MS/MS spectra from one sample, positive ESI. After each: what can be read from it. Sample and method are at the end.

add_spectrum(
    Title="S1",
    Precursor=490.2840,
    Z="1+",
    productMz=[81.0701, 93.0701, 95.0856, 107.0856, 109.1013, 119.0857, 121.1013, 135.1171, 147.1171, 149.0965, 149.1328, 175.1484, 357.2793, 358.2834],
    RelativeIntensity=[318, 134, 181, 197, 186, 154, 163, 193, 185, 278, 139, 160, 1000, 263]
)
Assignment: Ion formula C24H44NO7S+; adduct and structure open. (p = 0.90). Retention time: 243 s.
Annotated peaks: 81.0701 C6H9+; 93.0701 C7H9+; 95.0856 C7H11+; 107.0856 C8H11+; 109.1013 C8H13+; 119.0857 C9H11+; 135.1171 C10H15+; 147.1171 C11H15+; 149.0965 C10H13O+; 149.1328 C11H17+; 175.1484 C13H19+

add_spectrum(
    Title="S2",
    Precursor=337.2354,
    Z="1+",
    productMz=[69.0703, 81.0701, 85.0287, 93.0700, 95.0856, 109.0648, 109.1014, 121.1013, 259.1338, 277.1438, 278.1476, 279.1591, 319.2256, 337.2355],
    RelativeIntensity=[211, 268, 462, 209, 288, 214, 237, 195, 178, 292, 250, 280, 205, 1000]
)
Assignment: Best ion formula, uncertain: C18H34NaO4+. This spectrum alone may not be enough to confirm it. (p = 0.65). Retention time: 244 s.
Annotated peaks: 69.0703 C5H9+; 81.0701 C6H9+; 85.0287 C4H5O2+; 93.0700 C7H9+; 95.0856 C7H11+; 109.0648 C7H9O+; 109.1014 C8H13+; 319.2256 C18H32NaO3+ (H2O lost); 337.2355 C18H34NaO4+ (precursor)

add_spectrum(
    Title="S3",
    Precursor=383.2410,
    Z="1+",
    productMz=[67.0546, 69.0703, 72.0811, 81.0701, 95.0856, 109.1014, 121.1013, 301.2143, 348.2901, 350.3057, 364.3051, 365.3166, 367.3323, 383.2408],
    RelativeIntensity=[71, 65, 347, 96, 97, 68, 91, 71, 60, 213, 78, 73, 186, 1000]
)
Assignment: Small ions: 109.1014 C8H13+, 95.0856 C7H11+, 81.0701 C6H9+, 72.0811 C4H10N+, 69.0703 C5H9+, 67.0546 C5H7+. Retention time: 244 s.

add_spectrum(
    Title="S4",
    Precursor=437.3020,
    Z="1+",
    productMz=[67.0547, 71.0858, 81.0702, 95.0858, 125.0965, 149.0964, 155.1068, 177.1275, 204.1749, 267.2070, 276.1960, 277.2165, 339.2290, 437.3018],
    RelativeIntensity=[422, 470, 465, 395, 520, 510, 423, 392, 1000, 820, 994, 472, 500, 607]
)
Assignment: Best ion formula, uncertain: C24H41N2O5+. Another ion of the same compound would help confirm this. (p = 0.80). Retention time: 244 s.
Annotated peaks: 67.0547 C5H7+; 71.0858 C5H11+; 81.0702 C6H9+; 95.0858 C7H11+; 125.0965 C8H13O+; 149.0964 C10H13O+; 155.1068 C9H15O2+; 177.1275 C12H17O+; 204.1749 C14H22N+; 267.2070 C15H27N2O2+; 276.1960 C17H26NO2+; 277.2165 C18H29O2+; 339.2290 C18H31N2O4+ (C6H10O lost); 437.3018 C24H41N2O5+ (precursor)

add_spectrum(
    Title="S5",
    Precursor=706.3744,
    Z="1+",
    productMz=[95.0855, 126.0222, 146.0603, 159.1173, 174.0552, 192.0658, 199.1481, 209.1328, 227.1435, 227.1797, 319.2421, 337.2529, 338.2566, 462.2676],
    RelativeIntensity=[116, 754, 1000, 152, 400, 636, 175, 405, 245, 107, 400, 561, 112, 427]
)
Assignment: Best ion formula, uncertain: C36H56N3O9S+. (p = 0.56). Retention time: 246 s.
Annotated peaks: 95.0855 C7H11+; 126.0222 C2H8NO3S+; 146.0603 C9H8NO+; 159.1173 C12H15+; 174.0552 C10H8NO2+; 192.0658 C10H10NO3+; 199.1481 C15H19+; 227.1435 C16H19O+; 227.1797 C17H23+; 462.2676 C26H40NO4S+

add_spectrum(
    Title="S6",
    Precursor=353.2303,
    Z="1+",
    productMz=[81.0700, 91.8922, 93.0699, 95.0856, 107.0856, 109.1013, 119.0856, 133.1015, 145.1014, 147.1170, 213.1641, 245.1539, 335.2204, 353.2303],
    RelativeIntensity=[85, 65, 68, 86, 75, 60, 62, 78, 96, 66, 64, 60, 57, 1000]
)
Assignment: Best ion formula, uncertain: C18H34NaO5+. (p = 0.76). Retention time: 246 s.
Annotated peaks: 81.0700 C6H9+; 93.0699 C7H9+; 95.0856 C7H11+; 107.0856 C8H11+; 109.1013 C8H13+; 119.0856 C9H11+; 133.1015 C10H13+; 145.1014 C11H13+; 147.1170 C11H15+; 213.1641 C16H21+; 335.2204 C18H32NaO4+ (H2O lost); 353.2303 C18H34NaO5+ (precursor)

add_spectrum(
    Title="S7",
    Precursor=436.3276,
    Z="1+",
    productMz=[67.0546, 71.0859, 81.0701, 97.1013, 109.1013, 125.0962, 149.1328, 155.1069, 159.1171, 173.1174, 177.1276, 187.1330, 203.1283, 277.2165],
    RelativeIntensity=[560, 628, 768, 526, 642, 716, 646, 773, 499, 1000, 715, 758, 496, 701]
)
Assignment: C22H46NO7+; most likely C22H42O7 as [M+NH4]+. No structure assigned. (p = 0.85). Retention time: 247 s.
Annotated peaks: 67.0546 C5H7+; 71.0859 C5H11+; 81.0701 C6H9+; 97.1013 C7H13+; 109.1013 C8H13+; 125.0962 C8H13O+; 149.1328 C11H17+; 155.1069 C9H15O2+; 159.1171 C12H15+; 173.1174 C9H17O3+; 177.1276 C12H17O+; 187.1330 C10H19O3+; 203.1283 C10H19O4+

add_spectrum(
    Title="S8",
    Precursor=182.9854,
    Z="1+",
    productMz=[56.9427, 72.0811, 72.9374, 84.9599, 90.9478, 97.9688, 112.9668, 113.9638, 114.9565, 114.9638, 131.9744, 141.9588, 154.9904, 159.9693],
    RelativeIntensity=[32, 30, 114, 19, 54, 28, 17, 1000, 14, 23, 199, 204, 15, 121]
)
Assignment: Reads as inorganic or metal-containing ion. (p = 0.80). Retention time: 248 s.

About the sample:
Organism: Mus musculus
Instrument: Q Exactive
Method: C18 positive mode DDA Q Exactive
Material: feces
Dataset: Maternal Infant Mouse Antibiotics
Accession: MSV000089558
